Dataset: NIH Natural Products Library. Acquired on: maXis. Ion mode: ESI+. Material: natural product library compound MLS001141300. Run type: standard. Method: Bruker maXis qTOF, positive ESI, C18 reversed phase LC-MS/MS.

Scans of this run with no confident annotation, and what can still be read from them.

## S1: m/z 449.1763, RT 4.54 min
242.0842 36
277.0548 70 C17H10ClN2+
278.0555 33
279.0500 44
295.0643 100 C17H12ClN2O+
296.0648 28
297.0590 16
298.0673 17 C17H13ClNO2+
303.0524 12
304.0645 33 C18H11ClN3+
304.7197 14
305.0444 36
306.0587 44
307.0474 20
323.0613 49
324.0625 16
325.0539 19
334.0764 19 C19H13ClN3O+
336.0730 16
362.1049 86 C21H17ClN3O+
363.1058 34
364.1092 62 C22H19ClNO2+
ID: Ion C25H26ClN4O2+, likely [M+H]+ of C25H25ClN4O2; structure open. Confidence 0.75.
Candidates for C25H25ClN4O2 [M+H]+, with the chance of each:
  O=C(NCCCN1CCOCC1)c1cc2c([nH]c3ccccc32)c(-c2ccccc2Cl)n1: 0.38
  O=C(NCCCN1CCOCC1)c1cc2c([nH]c3ccccc32)c(-c2cccc(Cl)c2)n1: 0.19
  other: 0.43

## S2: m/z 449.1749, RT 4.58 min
171.1113 31 C8H15N2O2+
174.0943 30
188.0072 30
201.1029 35
202.0467 28
225.0067 29
225.0709 37
242.0890 51
260.1465 28 C19H18N+
277.0539 100 C17H10ClN2+
279.0456 43 C15H8ClN4+
295.0631 99 C17H12ClN2O+
297.0602 61
300.2905 27
304.9723 33
305.0575 50 C17H10ClN4+
321.0017 28
323.0600 57
326.0457 33
335.1029 31 C19H16ClN4+
341.0164 31
362.1096 88 C21H17ClN3O+
ID: Ion C25H26ClN4O2+, likely [M+H]+ of C25H25ClN4O2; structure open. A better scan would help confirm this. Confidence 0.70.
Candidates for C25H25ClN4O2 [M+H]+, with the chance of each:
  O=C(NCCCN1CCOCC1)c1cc2c([nH]c3ccccc32)c(-c2ccccc2Cl)n1: 0.23
  O=C(NCCCN1CCOCC1)c1cc2c([nH]c3ccccc32)c(-c2cccc(Cl)c2)n1: 0.20
  other: 0.57

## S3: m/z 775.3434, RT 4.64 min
128.0712 23 C6H10NO2+ (piece *N1CCC(C(=O)O)CC1)
130.0861 9 C6H12NO2+ (piece *N1CCC(C(=O)O)CC1)
142.0865 7 C7H12NO2+
170.0822 5 C8H12NO3+ (piece *CC(=O)N1CCC(C(=O)O)CC1)
171.0886 6
172.0985 2
203.1069 3
231.1021 17 C14H15O3+ (piece *COc1cc(C)cc2oc(=O)cc(CCC)c12)
232.1041 5
259.0987 6 C15H15O4+ (piece *C(=O)COc1cc(C)cc2oc(=O)cc(CCC)c12)
314.1756 3
342.1673 6
370.1642 3
388.1770 100 C21H26NO6+
389.1807 24
390.1841 4
ID: Likely CCCc1cc(=O)oc2cc(C)cc(OCC(=O)N3CCC(C(=O)O)CC3)c12 (C21H25NO6, [2M+H]+). This ion alone may not settle the call. Confidence 0.76.

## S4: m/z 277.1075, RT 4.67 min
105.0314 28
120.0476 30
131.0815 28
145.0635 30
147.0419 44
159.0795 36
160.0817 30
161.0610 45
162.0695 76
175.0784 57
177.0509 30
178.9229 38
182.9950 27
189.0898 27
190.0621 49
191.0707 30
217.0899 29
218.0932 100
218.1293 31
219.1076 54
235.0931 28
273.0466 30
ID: Ion C15H17O5+, likely [M+H]+ of C15H16O5; structure open. Much of the strong signal is not assigned to this ion.

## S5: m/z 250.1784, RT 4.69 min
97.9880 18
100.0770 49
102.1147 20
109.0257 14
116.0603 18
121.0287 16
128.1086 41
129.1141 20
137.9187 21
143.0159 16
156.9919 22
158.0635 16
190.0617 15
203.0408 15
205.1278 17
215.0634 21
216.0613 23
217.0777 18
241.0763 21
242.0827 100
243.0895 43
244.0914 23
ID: Ion formula probably C13H25NNaO2+. This ion alone may not settle the call. Much of the strong signal is not assigned to this ion.

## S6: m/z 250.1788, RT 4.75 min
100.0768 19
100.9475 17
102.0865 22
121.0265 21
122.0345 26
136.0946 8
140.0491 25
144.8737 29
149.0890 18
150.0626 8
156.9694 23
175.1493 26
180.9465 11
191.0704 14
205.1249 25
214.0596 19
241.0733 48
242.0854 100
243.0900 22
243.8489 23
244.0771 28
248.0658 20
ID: Ion formula probably C13H25NNaO2+. This ion alone may not settle the call. Much of the strong signal is not assigned to this ion.

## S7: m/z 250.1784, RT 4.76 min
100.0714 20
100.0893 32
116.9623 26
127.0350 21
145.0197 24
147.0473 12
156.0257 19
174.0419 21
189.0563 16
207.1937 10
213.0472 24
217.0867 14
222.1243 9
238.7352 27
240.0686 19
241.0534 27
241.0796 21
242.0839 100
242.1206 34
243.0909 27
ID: Ion formula probably C13H25NNaO2+. This ion alone may not settle the call. Much of the strong signal is not assigned to this ion.

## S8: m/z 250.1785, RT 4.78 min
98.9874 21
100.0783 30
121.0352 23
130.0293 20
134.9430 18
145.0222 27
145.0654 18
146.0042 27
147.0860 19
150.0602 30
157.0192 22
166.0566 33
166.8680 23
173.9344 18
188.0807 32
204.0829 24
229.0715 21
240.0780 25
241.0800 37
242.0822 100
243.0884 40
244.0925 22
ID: Ion formula probably C13H25NNaO2+. This ion alone may not settle the call. Much of the strong signal is not assigned to this ion.

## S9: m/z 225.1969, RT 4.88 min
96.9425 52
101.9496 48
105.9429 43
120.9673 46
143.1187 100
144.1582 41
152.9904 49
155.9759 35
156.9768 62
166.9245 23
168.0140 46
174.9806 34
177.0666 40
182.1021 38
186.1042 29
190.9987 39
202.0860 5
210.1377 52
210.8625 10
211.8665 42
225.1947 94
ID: Ion formula C13H25N2O+; adduct and structure open. A better scan would help confirm this. Much of the strong signal is not assigned to this ion.

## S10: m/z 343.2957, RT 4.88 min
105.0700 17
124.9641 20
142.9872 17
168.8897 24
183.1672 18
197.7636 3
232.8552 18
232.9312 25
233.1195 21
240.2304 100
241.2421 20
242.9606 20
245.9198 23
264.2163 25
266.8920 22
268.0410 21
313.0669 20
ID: Ion formula C19H39N2O3+; adduct and structure open. Much of the strong signal is not assigned to this ion.

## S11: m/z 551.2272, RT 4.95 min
174.0927 23 C11H12NO+
188.0697 19
199.0701 25
200.1020 24
213.0987 21
257.9296 27
268.0085 23
269.0620 19
322.0577 19
333.1235 20
358.1537 76
359.1593 28
361.1047 19
386.1443 40
386.1903 22
387.1606 18
390.1940 20
404.1545 86
405.1588 32
406.1824 23
503.0617 19
551.2330 100 C30H32N4NaO5+ precursor
ID: Tentatively CCC(C)C(NC(=O)C1Cc2c([nH]c3ccccc23)C2c3ccccc3C(=O)N12)C(=O)N1CCCC1C(=O)O or a related isomer (C30H32N4O5, [M+Na]+). A better scan would help confirm this. Confidence 0.68.
Candidates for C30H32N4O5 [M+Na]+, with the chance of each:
  CCC(C)C(NC(=O)C1Cc2c([nH]c3ccccc23)C2c3ccccc3C(=O)N12)C(=O)N1CCCC1C(=O)O: 0.10
  CC(C)CC(NC(=O)C1Cc2c([nH]c3ccccc23)C2c3ccccc3C(=O)N12)C(=O)N1CCCC1C(=O)O: 0.07
  other: 0.83

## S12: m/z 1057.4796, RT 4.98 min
120.0810 2
146.0623 2
147.0577 3
163.1245 8 C10H15N2+
189.1019 4
191.1182 7 C11H15N2O+
217.0983 20 C12H13N2O2+
218.1007 5
244.1096 23 C13H14N3O2+
245.1129 5
265.1691 3
293.1306 6
308.1767 11 C19H22N3O+
309.1781 3
336.1718 100
337.1723 22
338.1799 3
339.1331 7
340.1376 3
364.1669 58
365.1682 14
366.1661 3
ID: Tentatively CCC(C)C(NC(=O)C1Cc2c([nH]c3ccccc23)C2c3ccccc3C(=O)N12)C(=O)N1CCCC1C(=O)O or a related isomer (C30H32N4O5, [2M+H]+). This ion alone may not settle the call. Confidence 0.60.

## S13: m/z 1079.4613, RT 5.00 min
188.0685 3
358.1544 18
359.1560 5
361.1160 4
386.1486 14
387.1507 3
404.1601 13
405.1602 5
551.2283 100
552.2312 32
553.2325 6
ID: Ion formula probably C60H64N8NaO10+. This ion alone may not settle the call. Much of the strong signal is not assigned to this ion.

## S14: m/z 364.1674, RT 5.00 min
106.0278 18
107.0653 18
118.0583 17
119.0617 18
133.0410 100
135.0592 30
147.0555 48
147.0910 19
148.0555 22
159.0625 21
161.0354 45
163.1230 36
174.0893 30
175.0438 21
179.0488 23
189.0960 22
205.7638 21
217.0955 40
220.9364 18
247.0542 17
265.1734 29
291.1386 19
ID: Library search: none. Candidate ion formulas, none certain: C18H26N3O3S+ (92% of fragment height).

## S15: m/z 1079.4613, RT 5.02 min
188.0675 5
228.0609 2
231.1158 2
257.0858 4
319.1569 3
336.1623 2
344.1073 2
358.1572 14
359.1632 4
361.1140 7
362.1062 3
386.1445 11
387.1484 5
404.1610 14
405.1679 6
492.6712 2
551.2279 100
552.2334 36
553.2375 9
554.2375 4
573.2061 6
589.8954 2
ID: Ion formula probably C60H64N8NaO10+. This ion alone may not settle the call. Much of the strong signal is not assigned to this ion.
